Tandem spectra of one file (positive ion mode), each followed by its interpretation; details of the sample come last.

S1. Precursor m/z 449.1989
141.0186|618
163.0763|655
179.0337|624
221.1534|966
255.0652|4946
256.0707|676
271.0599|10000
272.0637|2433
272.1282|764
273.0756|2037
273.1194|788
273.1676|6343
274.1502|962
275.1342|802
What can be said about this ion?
Tentative composition C18H34NaO11+. A better scan would help confirm this. Some main peaks are unassigned, so the spectrum may be mixed. RT 185 s.

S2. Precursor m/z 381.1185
93.0701|868 = C7H9+
95.0488|952 = C6H7O+
109.1008|750 = C8H13+
113.0228|792 = C5H5O3+
123.1159|1138 = C9H15+
133.1006|1252 = C10H13+
141.1278|3218
151.1125|1846 = C10H15O+
163.0763|1066 = C10H11O2+
169.1225|4021 = C10H17O2+
205.0854|10000 = C12H13O3+
206.0833|1682
207.0633|1721
207.1008|845 = C12H15O3+
Which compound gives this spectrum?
Tentative composition C18H21O9+. RT 183 s.

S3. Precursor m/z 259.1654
84.0450|4121 = C4H6NO+
91.0540|546 = C7H7+
95.0848|1555 = C7H11+
101.0711|551 = C4H9N2O+
105.0700|959 = C8H9+
109.1012|529 = C8H13+
119.0855|822 = C9H11+
129.0654|1605 = C5H9N2O2+
130.0497|10000 = C5H8NO3+
131.0523|524
147.0785|1666
161.0942|491
216.1009|502
240.0664|634
What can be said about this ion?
Tentatively 4-methylhexanoylglutamine, CCC(C)CCC(=O)NC(CCC(N)=O)C(=O)O or a related isomer (C12H22N2O4, [M+H]+). Class: Carboxylic acids and derivatives. RT 190 s.
Chance of each structure for C12H22N2O4 [M+H]+: Gln-C7:0, CCCCCCC(=O)NC(CCC(N)=O)C(=O)O (0.30); 4-methylhexanoylglutamine, CCC(C)CCC(=O)NC(CCC(N)=O)C(=O)O (0.14); CC(C)CCCC(=O)NC(CCC(N)=O)C(=O)O (in silico) (0.04); other (0.52)

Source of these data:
Organism or sample type: Homo sapiens
MS platform: maXis
Treatment: storage in freezer for 3 months
Material: urine
Project: Urine Storage Study 5.16.22
